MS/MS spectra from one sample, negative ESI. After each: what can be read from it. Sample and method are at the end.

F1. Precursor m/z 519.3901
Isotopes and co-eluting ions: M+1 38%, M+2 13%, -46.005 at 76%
473.3833,100 [C27H53O6- (loss of CH2O2)];
112.9868,35;
474.3869,34
Assignment: The ion is C28H55O8-. A better scan would help confirm this. tR 9.2 min.

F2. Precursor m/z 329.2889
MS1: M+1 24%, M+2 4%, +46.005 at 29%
329.2892,100 [C20H41OS- precursor];
313.2583,6 [C19H37OS- (loss of CH4)];
284.2637,3
Assignment: Best ion formula, uncertain: C20H41OS-. A better scan would help confirm this. tR 9.0 min.

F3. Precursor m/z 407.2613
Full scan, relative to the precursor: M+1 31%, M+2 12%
389.2538,100 [C24H37O2S- (loss of H2O)];
390.2566,38
Assignment: Best ion formula, uncertain: C24H39O3S-. A better scan would help confirm this. tR 8.8 min.

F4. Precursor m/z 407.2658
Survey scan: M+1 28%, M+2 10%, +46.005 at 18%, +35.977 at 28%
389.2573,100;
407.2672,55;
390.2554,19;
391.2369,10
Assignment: Best ion formula, uncertain: C20H39O8-. A better scan would help confirm this. tR 8.9 min.

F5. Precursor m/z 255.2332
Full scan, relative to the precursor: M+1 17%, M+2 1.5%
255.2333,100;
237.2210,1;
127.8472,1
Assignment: The ion is C16H31O2-. A better scan would help confirm this. tR 9.0 min.

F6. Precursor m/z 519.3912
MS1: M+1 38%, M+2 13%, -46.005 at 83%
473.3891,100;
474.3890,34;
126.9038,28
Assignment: The ion is C28H55O8-. A better scan would help confirm this. tR 9.1 min.

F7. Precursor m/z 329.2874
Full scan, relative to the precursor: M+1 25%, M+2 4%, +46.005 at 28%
329.2879,100 [C20H41OS- precursor];
313.2562,8 [C19H37OS- (loss of CH4)];
311.2777,7 [C20H39S- (loss of H2O)];
314.2602,3;
221.1551,3
Assignment: Best ion formula, uncertain: C20H41OS-. A better scan would help confirm this. tR 9.0 min.

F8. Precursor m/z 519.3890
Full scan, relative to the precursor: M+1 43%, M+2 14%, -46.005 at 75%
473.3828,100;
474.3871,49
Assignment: Best ion formula, uncertain: C28H55O8-. tR 9.2 min.

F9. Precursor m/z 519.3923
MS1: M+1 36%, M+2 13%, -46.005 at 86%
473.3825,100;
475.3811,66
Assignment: Best ion formula, uncertain: C28H55O8-. A better scan would help confirm this. tR 9.1 min.

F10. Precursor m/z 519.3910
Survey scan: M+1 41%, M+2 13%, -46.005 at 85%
473.3830,100 [C27H53O6- (loss of CH2O2)];
126.9056,34;
474.3941,23
Assignment: Best ion formula, uncertain: C28H55O8-. tR 9.1 min.

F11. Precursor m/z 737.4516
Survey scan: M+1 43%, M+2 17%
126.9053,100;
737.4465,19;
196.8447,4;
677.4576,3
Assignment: Best ion formula, uncertain: C37H69O12S-. A better scan would help confirm this. Much of the strong signal is not assigned to this ion. tR 9.2 min.

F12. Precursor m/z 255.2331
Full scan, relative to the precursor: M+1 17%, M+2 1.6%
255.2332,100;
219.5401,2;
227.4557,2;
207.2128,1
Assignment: The ion is C16H31O2-. A better scan would help confirm this. tR 8.9 min.

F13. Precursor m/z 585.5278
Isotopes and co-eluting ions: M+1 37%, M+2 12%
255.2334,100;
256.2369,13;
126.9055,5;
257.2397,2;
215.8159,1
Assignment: Candidate ion formulas, none certain: C39H69O3- 0.31. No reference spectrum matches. tR 9.0 min.

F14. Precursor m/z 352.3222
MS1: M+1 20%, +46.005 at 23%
334.3112,100 [C22H40NO- (loss of H2O)];
305.1963,47;
335.3165,38
Assignment: The ion is C22H42NO2-. A better scan would help confirm this. tR 8.8 min.

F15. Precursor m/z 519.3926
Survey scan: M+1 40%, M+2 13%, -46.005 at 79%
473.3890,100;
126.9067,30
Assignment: The ion is C28H55O8-. A better scan would help confirm this. tR 9.1 min.

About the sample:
Sample origin: Asparagopsis taxiformis
Mass spectrometer: Bruker timsTOF
Preparation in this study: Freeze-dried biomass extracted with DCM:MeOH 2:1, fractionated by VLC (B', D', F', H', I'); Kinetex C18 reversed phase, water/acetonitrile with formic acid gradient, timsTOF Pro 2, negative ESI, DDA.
Extract: crude extract
Sampling year: 2022
Material: gametophyte thalli
Time: Summer
Sample metadata: sample source: sample
Data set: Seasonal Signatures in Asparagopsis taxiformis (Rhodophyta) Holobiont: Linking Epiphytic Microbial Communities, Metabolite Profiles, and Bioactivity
